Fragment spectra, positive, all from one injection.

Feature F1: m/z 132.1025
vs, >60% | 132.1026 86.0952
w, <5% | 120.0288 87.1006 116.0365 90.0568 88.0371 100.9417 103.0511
Tentatively Leucine, CC(C)CC(N)C(=O)O or a related isomer (C6H13NO2, [M+H]+). Likely class: Carboxylic acids and derivatives. A better scan would help confirm this. Elutes at 92 s.
Assigned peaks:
- m/z 86.0952 C5H12N+ (loss of CH2O2)
- m/z 132.1026 C6H14NO2+ precursor
Structure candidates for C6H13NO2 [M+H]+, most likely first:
- Leucine, CC(C)CC(N)C(=O)O (0.54)
- other (0.46)

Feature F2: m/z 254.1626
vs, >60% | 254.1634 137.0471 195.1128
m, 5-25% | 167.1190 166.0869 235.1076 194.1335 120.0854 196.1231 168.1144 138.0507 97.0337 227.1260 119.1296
Ion C11H20N5O2+, likely [M+H]+ of C11H19N5O2; structure open. Likely class: Carboxylic acids and derivatives. A better scan would help confirm this. Elutes at 92 s.
Assigned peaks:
- m/z 119.1296 C4H15N4+
- m/z 137.0471 C5H5N4O+
- m/z 166.0869 C9H12NO2+ (loss of C2H8N4)
- m/z 167.1190 C9H15N2O+ (loss of C2H5N3O)
- m/z 168.1144 C8H14N3O+ (loss of C3H6N2O)
- m/z 195.1128 C10H15N2O2+ (loss of CH5N3)
- m/z 254.1634 C11H20N5O2+ precursor
Structure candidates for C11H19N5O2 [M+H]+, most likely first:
- Verpacamide A, NC(N)=NCCCC1NC(=O)C2CCCN2C1=O (0.46)
- other (0.54)

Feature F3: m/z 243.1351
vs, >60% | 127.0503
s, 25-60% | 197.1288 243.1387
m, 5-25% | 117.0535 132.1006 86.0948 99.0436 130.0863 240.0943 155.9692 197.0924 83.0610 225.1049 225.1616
Ion C11H19N2O4+, likely [M+H]+ of C11H18N2O4; structure open. Elutes at 93 s.
Assigned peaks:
- m/z 83.0610 C4H7N2+
- m/z 99.0436 C5H7O2+
- m/z 117.0535 C5H9O3+
- m/z 127.0503 C5H7N2O2+
- m/z 130.0863 C6H12NO2+
- m/z 132.1006 C6H14NO2+
- m/z 197.0924 C9H13N2O3+ (loss of C2H6O)
- m/z 197.1288 C10H17N2O2+ (loss of CH2O2)
Structure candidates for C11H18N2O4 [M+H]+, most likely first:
- Pyroglutamylleucine, CC(C)CC(NC(=O)C1CCC(=O)N1)C(=O)O (0.21)
- other (0.79)

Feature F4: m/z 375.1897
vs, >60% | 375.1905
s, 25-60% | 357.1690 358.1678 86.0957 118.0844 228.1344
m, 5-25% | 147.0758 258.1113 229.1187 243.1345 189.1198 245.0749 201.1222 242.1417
Ion C15H27N4O7+, likely [M+H]+ of C15H26N4O7; structure open. A better scan would help confirm this. Elutes at 94 s.
Assigned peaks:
- m/z 86.0957 C5H12N+
- m/z 147.0758 C5H11N2O3+
- m/z 201.1222 C9H17N2O3+
- m/z 228.1344 C10H18N3O3+
- m/z 229.1187 C10H17N2O4+
- m/z 242.1417 C12H20NO4+
- m/z 243.1345 C11H19N2O4+
- m/z 245.0749 C9H13N2O6+
- m/z 258.1113 C10H16N3O5+
- m/z 375.1905 C15H27N4O7+ precursor
Structure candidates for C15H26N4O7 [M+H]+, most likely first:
- Gln-Glu-Val, CC(C)C(NC(=O)C(CCC(=O)O)NC(=O)C(N)CCC(N)=O)C(=O)O (0.28)
- Glu-Gln-Val, CC(C)C(NC(=O)C(CCC(N)=O)NC(=O)C(N)CCC(=O)O)C(=O)O (0.07)
- other (0.65)

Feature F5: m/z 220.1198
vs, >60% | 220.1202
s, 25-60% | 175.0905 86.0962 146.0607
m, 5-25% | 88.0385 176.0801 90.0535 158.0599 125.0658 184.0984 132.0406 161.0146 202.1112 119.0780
Ion formula C9H18NO5+; adduct and structure open. A better scan would help confirm this. Elutes at 94 s.

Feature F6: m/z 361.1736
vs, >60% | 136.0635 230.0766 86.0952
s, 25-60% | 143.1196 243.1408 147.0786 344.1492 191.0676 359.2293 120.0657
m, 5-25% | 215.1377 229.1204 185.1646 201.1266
Best ion formula, uncertain: C14H25N4O7+. A better scan would help confirm this. Elutes at 97 s.
Assigned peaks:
- m/z 86.0952 C5H12N+
- m/z 120.0657 C4H10NO3+
- m/z 143.1196 C7H15N2O+
- m/z 147.0786 C5H11N2O3+
- m/z 185.1646 C10H21N2O+
- m/z 191.0676 C6H11N2O5+
- m/z 215.1377 C10H19N2O3+
- m/z 229.1204 C10H17N2O4+
- m/z 230.0766 C8H12N3O5+
- m/z 344.1492 C14H22N3O7+ (loss of NH3)

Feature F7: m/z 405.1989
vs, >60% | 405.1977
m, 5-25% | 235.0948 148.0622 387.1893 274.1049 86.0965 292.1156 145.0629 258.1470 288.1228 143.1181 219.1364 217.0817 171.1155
Ion C16H29N4O8+, likely [M+H]+ of C16H28N4O8; structure open. Elutes at 97 s.
Assigned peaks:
- m/z 86.0965 C5H12N+
- m/z 143.1181 C7H15N2O+
- m/z 145.0629 C5H9N2O3+
- m/z 148.0622 C5H10NO4+
- m/z 171.1155 C13H15+
- m/z 217.0817 C8H13N2O5+
- m/z 258.1470 C11H20N3O4+
- m/z 274.1049 C10H16N3O6+
- m/z 387.1893 C16H27N4O7+ (loss of H2O)
- m/z 405.1977 C16H29N4O8+ precursor
Structure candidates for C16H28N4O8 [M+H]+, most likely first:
- CC(C)CC(N)C(=O)NCC(=O)NC(CO)C(=O)NC(CCC(=O)O)C(=O)O (0.22)
- CC(C)CC(N)C(=O)NC(CO)C(=O)NCC(=O)NC(CCC(=O)O)C(=O)O (0.07)
- CCC(C)C(N)C(=O)NCC(=O)NC(CO)C(=O)NC(CCC(=O)O)C(=O)O (in silico) (0.04)
- other (0.67)

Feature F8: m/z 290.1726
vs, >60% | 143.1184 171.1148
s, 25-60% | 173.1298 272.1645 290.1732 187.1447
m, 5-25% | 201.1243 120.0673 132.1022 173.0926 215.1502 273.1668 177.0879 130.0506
Ion C12H24N3O5+, likely [M+H]+ of C12H23N3O5; structure open. A better scan would help confirm this. Elutes at 100 s.
Assigned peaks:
- m/z 120.0673 C4H10NO3+
- m/z 130.0506 C5H8NO3+
- m/z 132.1022 C6H14NO2+
- m/z 143.1184 C7H15N2O+
- m/z 171.1148 C8H15N2O2+
- m/z 173.0926 C7H13N2O3+
- m/z 173.1298 C8H17N2O2+
- m/z 177.0879 C6H13N2O4+
- m/z 187.1447 C9H19N2O2+
- m/z 201.1243 C9H17N2O3+ (loss of C3H7NO2)
- m/z 272.1645 C12H22N3O4+ (loss of H2O)
- m/z 290.1732 C12H24N3O5+ precursor
Structure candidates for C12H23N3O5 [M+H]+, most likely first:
- Gly-Ile-Thr, CCC(C)C(NC(=O)CN)C(=O)NC(C(=O)O)C(C)O (0.05)
- Gly-Leu-Thr, CC(C)CC(NC(=O)CN)C(=O)NC(C(=O)O)C(C)O (0.03)
- Ser-Ala-Ile, CCC(C)C(NC(=O)C(C)NC(=O)C(N)CO)C(=O)O (0.03)
- other (0.89)

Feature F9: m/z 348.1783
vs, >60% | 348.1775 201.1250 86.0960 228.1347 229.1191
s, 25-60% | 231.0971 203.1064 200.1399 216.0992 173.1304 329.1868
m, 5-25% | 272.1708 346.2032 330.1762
Ion C14H26N3O7+, likely [M+H]+ of C14H25N3O7; structure open. Likely class: Polypeptides. A better scan would help confirm this. Elutes at 101 s.
Assigned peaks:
- m/z 86.0960 C5H12N+
- m/z 173.1304 C8H17N2O2+
- m/z 200.1399 C9H18N3O2+
- m/z 201.1250 C9H17N2O3+
- m/z 203.1064 C13H15O2+
- m/z 216.0992 C8H14N3O4+
- m/z 228.1347 C10H18N3O3+
- m/z 229.1191 C10H17N2O4+
- m/z 231.0971 C9H15N2O5+
- m/z 348.1775 C14H26N3O7+ precursor
Structure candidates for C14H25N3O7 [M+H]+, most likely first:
- Leu-Asp-Thr, CC(C)CC(N)C(=O)NC(CC(=O)O)C(=O)NC(C(=O)O)C(C)O (0.06)
- Ile-Asp-Thr, CCC(C)C(N)C(=O)NC(CC(=O)O)C(=O)NC(C(=O)O)C(C)O (0.04)
- other (0.90)

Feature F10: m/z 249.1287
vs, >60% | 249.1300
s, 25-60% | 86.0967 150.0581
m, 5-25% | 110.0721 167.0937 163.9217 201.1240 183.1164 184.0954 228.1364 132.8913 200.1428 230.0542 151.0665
Tentatively met-val, CSCCC(N)C(=O)NC(C(=O)O)C(C)C or a related isomer (C10H20N2O3S, [M+H]+). Likely class: Carboxylic acids and derivatives. A better scan would help confirm this. Elutes at 102 s.
Assigned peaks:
- m/z 86.0967 C5H12N+
- m/z 150.0581 C5H12NO2S+ (loss of C5H9NO)
- m/z 184.0954 C9H14NO3+ (loss of CH7NS)
- m/z 201.1240 C9H17N2O3+ (loss of CH4S)
- m/z 249.1300 C10H21N2O3S+ precursor
Structure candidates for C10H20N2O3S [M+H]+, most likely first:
- met-val, CSCCC(N)C(=O)NC(C(=O)O)C(C)C (0.40)
- other (0.60)

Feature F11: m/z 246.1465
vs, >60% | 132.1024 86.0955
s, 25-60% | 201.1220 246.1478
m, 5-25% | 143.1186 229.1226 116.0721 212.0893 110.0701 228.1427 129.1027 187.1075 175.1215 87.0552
Ion C10H20N3O4+, likely [M+H]+ of C10H19N3O4; structure open. Likely class: Carboxylic acids and derivatives. Elutes at 102 s.
Assigned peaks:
- m/z 86.0955 C5H12N+
- m/z 87.0552 C3H7N2O+
- m/z 110.0701 C5H8N3+
- m/z 116.0721 C5H10NO2+
- m/z 129.1027 C6H13N2O+
- m/z 132.1024 C6H14NO2+
- m/z 143.1186 C7H15N2O+
- m/z 187.1075 C8H15N2O3+ (loss of C2H5NO)
- m/z 201.1220 C9H17N2O3+ (loss of CH3NO)
- m/z 246.1478 C10H20N3O4+ precursor

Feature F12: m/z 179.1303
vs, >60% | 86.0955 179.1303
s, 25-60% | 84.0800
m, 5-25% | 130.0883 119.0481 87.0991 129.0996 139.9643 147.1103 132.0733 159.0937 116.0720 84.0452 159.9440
By mass alone: 86.0955 C5H12N+, 84.0800 C5H10N+. Possible markers: 86.0955 (leucine or isoleucine immonium), 84.0800 (lysine or pipecolate immonium). No confident formula. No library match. Elutes at 103 s.

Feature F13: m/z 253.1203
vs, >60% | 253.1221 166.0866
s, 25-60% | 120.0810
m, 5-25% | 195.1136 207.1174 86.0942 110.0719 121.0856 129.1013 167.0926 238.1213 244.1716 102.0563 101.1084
Tentatively Ser-phe, NC(CO)C(=O)NC(Cc1ccccc1)C(=O)O or a related isomer (C12H16N2O4, [M+H]+). Elutes at 105 s.
Assigned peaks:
- m/z 101.1084 C5H13N2+
- m/z 102.0563 C4H8NO2+
- m/z 120.0810 C8H10N+
- m/z 129.1013 C6H13N2O+
- m/z 166.0866 C9H12NO2+ (loss of C3H5NO2)
- m/z 195.1136 C10H15N2O2+ (loss of C2H2O2)
- m/z 253.1221 C12H17N2O4+ precursor
Structure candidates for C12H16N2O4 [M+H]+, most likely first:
- Ser-phe, NC(CO)C(=O)NC(Cc1ccccc1)C(=O)O (0.23)
- other (0.77)

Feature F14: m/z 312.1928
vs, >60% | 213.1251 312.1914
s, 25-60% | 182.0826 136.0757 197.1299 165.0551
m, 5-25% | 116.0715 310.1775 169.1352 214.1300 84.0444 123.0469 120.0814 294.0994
Likely Val-pro-pro, CC(C)C(N)C(=O)N1CCCC1C(=O)N1CCCC1C(=O)O or a close isomer (C15H25N3O4, [M+H]+). A better scan would help confirm this. Elutes at 106 s.
Assigned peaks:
- m/z 84.0444 C4H6NO+
- m/z 116.0715 C5H10NO2+
- m/z 120.0814 C8H10N+
- m/z 136.0757 C8H10NO+
- m/z 165.0551 C9H9O3+
- m/z 169.1352 C9H17N2O+
- m/z 182.0826 C9H12NO3+
- m/z 197.1299 C10H17N2O2+
- m/z 213.1251 C10H17N2O3+ (loss of C5H9NO)
- m/z 312.1914 C15H26N3O4+ precursor
Structure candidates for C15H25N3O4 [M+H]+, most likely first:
- Val-pro-pro, CC(C)C(N)C(=O)N1CCCC1C(=O)N1CCCC1C(=O)O (0.37)
- other (0.63)

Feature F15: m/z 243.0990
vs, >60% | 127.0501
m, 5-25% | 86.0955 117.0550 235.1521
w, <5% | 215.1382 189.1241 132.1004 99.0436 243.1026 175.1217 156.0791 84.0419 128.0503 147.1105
Likely Thymidine, Cc1cn(C2CC(O)C(CO)O2)c(=O)[nH]c1=O (C10H14N2O5, [M+H]+). Likely class: Pyrimidine nucleosides. Elutes at 106 s.
Assigned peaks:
- m/z 86.0955 C5H12N+
- m/z 99.0436 C5H7O2+
- m/z 117.0550 C5H9O3+ (piece *C1CC(O)C(CO)O1)
- m/z 127.0501 C5H7N2O2+ (piece *n1cc(C)c(=O)[nH]c1=O)
Structure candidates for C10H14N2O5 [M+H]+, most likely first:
- Thymidine, Cc1cn(C2CC(O)C(CO)O2)c(=O)[nH]c1=O (0.71)
- other (0.29)

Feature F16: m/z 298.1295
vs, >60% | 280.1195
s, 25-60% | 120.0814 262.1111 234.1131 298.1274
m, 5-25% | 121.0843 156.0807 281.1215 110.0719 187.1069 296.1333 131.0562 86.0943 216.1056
Best ion formula, uncertain: C14H20NO6+. Elutes at 106 s.
Assigned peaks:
- m/z 120.0814 C8H10N+
- m/z 156.0807 C11H10N+
- m/z 234.1131 C13H16NO3+ (loss of CH2O2 + H2O)
- m/z 262.1111 C14H16NO4+ (loss of 2 H2O)
- m/z 280.1195 C14H18NO5+ (loss of H2O)
- m/z 298.1274 C14H20NO6+ precursor

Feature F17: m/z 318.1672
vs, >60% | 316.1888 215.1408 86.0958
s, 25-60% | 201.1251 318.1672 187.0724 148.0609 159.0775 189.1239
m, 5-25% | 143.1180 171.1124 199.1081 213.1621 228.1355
Ion C13H24N3O6+, likely [M+H]+ of C13H23N3O6; structure open. Elutes at 107 s.
Assigned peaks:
- m/z 86.0958 C5H12N+
- m/z 143.1180 C7H15N2O+
- m/z 148.0609 C5H10NO4+
- m/z 159.0775 C6H11N2O3+
- m/z 171.1124 C8H15N2O2+
- m/z 187.0724 C7H11N2O4+
- m/z 189.1239 C8H17N2O3+
- m/z 199.1081 C9H15N2O3+
- m/z 201.1251 C9H17N2O3+
- m/z 213.1621 C11H21N2O2+
- m/z 215.1408 C10H19N2O3+
- m/z 228.1355 C10H18N3O3+ (loss of C3H6O3)
- m/z 318.1672 C13H24N3O6+ precursor

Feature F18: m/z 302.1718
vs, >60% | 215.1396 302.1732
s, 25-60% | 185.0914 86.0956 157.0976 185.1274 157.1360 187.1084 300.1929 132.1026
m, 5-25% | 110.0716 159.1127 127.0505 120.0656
Ion C13H24N3O5+, likely [M+H]+ of C13H23N3O5; structure open. Elutes at 107 s.
Assigned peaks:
- m/z 86.0956 C5H12N+
- m/z 110.0716 C5H8N3+
- m/z 120.0656 C4H10NO3+
- m/z 127.0505 C5H7N2O2+
- m/z 132.1026 C6H14NO2+
- m/z 157.0976 C7H13N2O2+
- m/z 157.1360 C8H17N2O+
- m/z 159.1127 C7H15N2O2+
- m/z 185.0914 C8H13N2O3+
- m/z 185.1274 C9H17N2O2+
- m/z 187.1084 C8H15N2O3+
- m/z 215.1396 C10H19N2O3+ (loss of C3H5NO2)
- m/z 302.1732 C13H24N3O5+ precursor

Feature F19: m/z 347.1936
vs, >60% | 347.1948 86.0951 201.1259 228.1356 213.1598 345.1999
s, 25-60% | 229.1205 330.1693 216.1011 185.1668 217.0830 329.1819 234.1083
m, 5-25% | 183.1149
Best ion formula, uncertain: C14H27N4O6+. Elutes at 107 s.
Assigned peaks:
- m/z 86.0951 C5H12N+
- m/z 183.1149 C9H15N2O2+
- m/z 185.1668 C10H21N2O+
- m/z 201.1259 C9H17N2O3+
- m/z 213.1598 C11H21N2O2+
- m/z 217.0830 C8H13N2O5+
- m/z 228.1356 C10H18N3O3+
- m/z 229.1205 C10H17N2O4+
- m/z 234.1083 C8H16N3O5+
- m/z 329.1819 C14H25N4O5+ (loss of H2O)
- m/z 330.1693 C14H24N3O6+ (loss of NH3)
- m/z 347.1948 C14H27N4O6+ precursor
Structure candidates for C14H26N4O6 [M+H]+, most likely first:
- Leu-Asn-Thr, CC(C)CC(N)C(=O)NC(CC(N)=O)C(=O)NC(C(=O)O)C(C)O (0.06)
- Ile-Thr-Asn, CCC(C)C(N)C(=O)NC(C(=O)NC(CC(N)=O)C(=O)O)C(C)O (0.05)
- Ile-Asn-Thr, CCC(C)C(N)C(=O)NC(CC(N)=O)C(=O)NC(C(=O)O)C(C)O (0.04)
- other (0.85)

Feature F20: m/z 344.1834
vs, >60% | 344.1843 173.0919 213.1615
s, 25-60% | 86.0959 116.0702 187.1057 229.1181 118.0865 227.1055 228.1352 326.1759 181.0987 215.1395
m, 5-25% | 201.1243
Ion C15H26N3O6+, likely [M+H]+ of C15H25N3O6; structure open. A better scan would help confirm this. Elutes at 107 s.
Assigned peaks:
- m/z 86.0959 C5H12N+
- m/z 116.0702 C5H10NO2+
- m/z 118.0865 C5H12NO2+
- m/z 173.0919 C7H13N2O3+
- m/z 181.0987 C9H13N2O2+
- m/z 201.1243 C9H17N2O3+
- m/z 213.1615 C11H21N2O2+
- m/z 215.1395 C10H19N2O3+
- m/z 228.1352 C10H18N3O3+
- m/z 229.1181 C10H17N2O4+
- m/z 326.1759 C15H24N3O5+ (loss of H2O)
- m/z 344.1843 C15H26N3O6+ precursor
Structure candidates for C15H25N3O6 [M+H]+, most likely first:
- Glu-Val-Pro, CC(C)C(NC(=O)C(N)CCC(=O)O)C(=O)N1CCCC1C(=O)O (0.18)
- other (0.82)

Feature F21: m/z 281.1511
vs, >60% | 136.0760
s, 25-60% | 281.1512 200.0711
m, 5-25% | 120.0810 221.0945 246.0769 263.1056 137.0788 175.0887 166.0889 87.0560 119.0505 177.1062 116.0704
Tentatively Tyrosyl-Valine, CC(C)C(NC(=O)C(N)Cc1ccc(O)cc1)C(=O)O or a related isomer (C14H20N2O4, [M+H]+). Likely class: Carboxylic acids and derivatives. Elutes at 112 s.
Assigned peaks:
- m/z 87.0560 C3H7N2O+
- m/z 116.0704 C5H10NO2+
- m/z 119.0505 C8H7O+
- m/z 120.0810 C8H10N+
- m/z 136.0760 C8H10NO+
- m/z 175.0887 C10H11N2O+
- m/z 200.0711 C12H10NO2+ (loss of C2H11NO2)
- m/z 221.0945 C11H13N2O3+ (loss of C3H8O)
- m/z 281.1512 C14H21N2O4+ precursor
Structure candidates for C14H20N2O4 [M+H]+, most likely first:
- Tyrosyl-Valine, CC(C)C(NC(=O)C(N)Cc1ccc(O)cc1)C(=O)O (0.34)
- CCCC(NC(=O)C(N)Cc1ccc(O)cc1)C(=O)O (in silico) (0.06)
- other (0.60)

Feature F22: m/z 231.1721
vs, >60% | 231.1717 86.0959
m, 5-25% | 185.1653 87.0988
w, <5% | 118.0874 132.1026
Tentatively H-Ile-Val-OH, CCC(C)C(N)C(=O)NC(C(=O)O)C(C)C or a related isomer (C11H22N2O3, [M+H]+). Elutes at 114 s.
Assigned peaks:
- m/z 86.0959 C5H12N+
- m/z 118.0874 C5H12NO2+
- m/z 185.1653 C10H21N2O+ (loss of CH2O2)
- m/z 231.1717 C11H23N2O3+ precursor
Structure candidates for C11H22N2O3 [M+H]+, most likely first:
- H-Ile-Val-OH, CCC(C)C(N)C(=O)NC(C(=O)O)C(C)C (0.51)
- Leucylvaline, CC(C)CC(N)C(=O)NC(C(=O)O)C(C)C (0.06)
- other (0.43)

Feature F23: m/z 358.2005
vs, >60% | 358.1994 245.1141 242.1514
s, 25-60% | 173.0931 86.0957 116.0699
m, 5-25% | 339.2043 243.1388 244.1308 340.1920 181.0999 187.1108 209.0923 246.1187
Best ion formula, uncertain: C16H28N3O6+. A better scan would help confirm this. Elutes at 123 s.
Assigned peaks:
- m/z 86.0957 C5H12N+
- m/z 116.0699 C5H10NO2+
- m/z 173.0931 C7H13N2O3+
- m/z 209.0923 C10H13N2O3+
- m/z 242.1514 C11H20N3O3+
- m/z 244.1308 C10H18N3O4+
- m/z 245.1141 C10H17N2O5+
- m/z 358.1994 C16H28N3O6+ precursor
Structure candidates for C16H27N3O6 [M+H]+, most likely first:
- Pro-Glu-Ile, CCC(C)C(NC(=O)C(CCC(=O)O)NC(=O)C1CCCN1)C(=O)O (0.13)
- other (0.87)

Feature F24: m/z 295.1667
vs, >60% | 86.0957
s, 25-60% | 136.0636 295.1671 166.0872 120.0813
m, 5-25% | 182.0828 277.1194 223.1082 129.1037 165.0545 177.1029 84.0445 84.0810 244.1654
Likely H-Leu-Tyr-OH, CC(C)CC(N)C(=O)NC(Cc1ccc(O)cc1)C(=O)O or a close isomer (C15H22N2O4, [M+H]+). Likely class: Carboxylic acids and derivatives. Elutes at 124 s.
Assigned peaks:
- m/z 84.0445 C4H6NO+
- m/z 84.0810 C5H10N+
- m/z 86.0957 C5H12N+
- m/z 120.0813 C8H10N+
- m/z 129.1037 C6H13N2O+
- m/z 165.0545 C9H9O3+
- m/z 166.0872 C9H12NO2+
- m/z 177.1029 C10H13N2O+
- m/z 182.0828 C9H12NO3+
- m/z 223.1082 C11H15N2O3+ (loss of C4H8O)
- m/z 295.1671 C15H23N2O4+ precursor
Structure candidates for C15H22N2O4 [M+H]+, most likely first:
- H-Leu-Tyr-OH, CC(C)CC(N)C(=O)NC(Cc1ccc(O)cc1)C(=O)O (0.20)
- Ile-Tyr, CCC(C)C(N)C(=O)NC(Cc1ccc(O)cc1)C(=O)O (0.10)
- other (0.70)

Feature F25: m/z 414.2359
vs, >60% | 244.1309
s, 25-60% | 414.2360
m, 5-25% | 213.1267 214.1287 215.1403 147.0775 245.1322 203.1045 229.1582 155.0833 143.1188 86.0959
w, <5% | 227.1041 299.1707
Ion C18H32N5O6+, likely [M+H]+ of C18H31N5O6; structure open. Likely class: Polypeptides. A better scan would help confirm this. Elutes at 124 s.
Assigned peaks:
- m/z 86.0959 C5H12N+
- m/z 143.1188 C7H15N2O+
- m/z 147.0775 C5H11N2O3+
- m/z 155.0833 C7H11N2O2+
- m/z 203.1045 C8H15N2O4+
- m/z 214.1287 C8H16N5O2+
- m/z 215.1403 C10H19N2O3+
- m/z 227.1041 C10H15N2O4+
- m/z 244.1309 C10H18N3O4+
- m/z 299.1707 C13H23N4O4+
- m/z 414.2360 C18H32N5O6+ precursor
Structure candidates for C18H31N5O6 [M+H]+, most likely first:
- CCC(C)C(NC(=O)C1CCCN1C(=O)C(N)CC(N)=O)C(=O)NC(C)C(=O)O (in silico) (0.04)
- CC(C)CC(NC(=O)C1CCCN1C(=O)CNC(=O)CN)C(=O)NC(C)C(=O)O (0.03)
- CC(C)CC(NC(=O)C1CCCN1C(=O)C(N)CC(N)=O)C(=O)NC(C)C(=O)O (in silico) (0.03)
- other (0.90)

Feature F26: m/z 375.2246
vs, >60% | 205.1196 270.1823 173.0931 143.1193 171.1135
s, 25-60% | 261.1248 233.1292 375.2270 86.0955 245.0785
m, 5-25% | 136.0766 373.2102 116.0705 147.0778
Best ion formula, uncertain: C16H31N4O6+. Elutes at 125 s.
Assigned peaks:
- m/z 86.0955 C5H12N+
- m/z 116.0705 C5H10NO2+
- m/z 136.0766 C8H10NO+
- m/z 143.1193 C7H15N2O+
- m/z 147.0778 C5H11N2O3+
- m/z 171.1135 C8H15N2O2+
- m/z 173.0931 C7H13N2O3+
- m/z 205.1196 C8H17N2O4+
- m/z 233.1292 C13H17N2O2+
- m/z 245.0785 C9H13N2O6+
- m/z 261.1248 C14H17N2O3+
- m/z 270.1823 C13H24N3O3+
- m/z 375.2270 C16H31N4O6+ precursor

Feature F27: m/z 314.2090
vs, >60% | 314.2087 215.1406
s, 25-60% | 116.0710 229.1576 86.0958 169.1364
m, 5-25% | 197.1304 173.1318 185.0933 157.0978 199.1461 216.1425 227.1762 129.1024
Ion C15H28N3O4+, likely [M+H]+ of C15H27N3O4; structure open. A better scan would help confirm this. Elutes at 127 s.
Assigned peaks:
- m/z 86.0958 C5H12N+
- m/z 116.0710 C5H10NO2+
- m/z 129.1024 C6H13N2O+
- m/z 157.0978 C7H13N2O2+
- m/z 173.1318 C13H17+
- m/z 185.0933 C8H13N2O3+
- m/z 197.1304 C10H17N2O2+
- m/z 199.1461 C10H19N2O2+
- m/z 215.1406 C10H19N2O3+ (loss of C5H9NO)
- m/z 227.1762 C12H23N2O2+ (loss of C3H5NO2)
- m/z 314.2087 C15H28N3O4+ precursor

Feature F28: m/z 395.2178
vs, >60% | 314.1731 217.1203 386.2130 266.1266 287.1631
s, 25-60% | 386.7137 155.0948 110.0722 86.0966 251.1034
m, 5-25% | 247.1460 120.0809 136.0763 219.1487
By mass alone: 86.0966 C5H12N+. Possible markers: 86.0966 (leucine or isoleucine immonium). No confident formula. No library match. Elutes at 128 s.

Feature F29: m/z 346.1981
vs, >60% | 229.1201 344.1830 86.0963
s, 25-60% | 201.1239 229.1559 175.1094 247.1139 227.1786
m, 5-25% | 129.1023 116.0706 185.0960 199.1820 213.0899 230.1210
Ion C15H28N3O6+, likely [M+H]+ of C15H27N3O6; structure open. Elutes at 128 s.
Assigned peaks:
- m/z 86.0963 C5H12N+
- m/z 116.0706 C5H10NO2+
- m/z 129.1023 C6H13N2O+
- m/z 175.1094 C7H15N2O3+
- m/z 185.0960 C13H13O+
- m/z 199.1820 C11H23N2O+
- m/z 201.1239 C9H17N2O3+
- m/z 227.1786 C12H23N2O2+
- m/z 229.1201 C10H17N2O4+
- m/z 229.1559 C11H21N2O3+

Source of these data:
Sample origin: Mus musculus
Acquired on: maXis
Preparation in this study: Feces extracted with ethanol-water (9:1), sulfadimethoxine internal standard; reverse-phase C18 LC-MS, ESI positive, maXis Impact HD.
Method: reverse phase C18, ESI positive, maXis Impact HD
Treatment: high-fat diet
Health: SI, NASH, obese
Strain: C57Bl/6
Antibiotics: none
Time: 11 months
Extract: ethanol-water (9:1)
Material: feces
Project: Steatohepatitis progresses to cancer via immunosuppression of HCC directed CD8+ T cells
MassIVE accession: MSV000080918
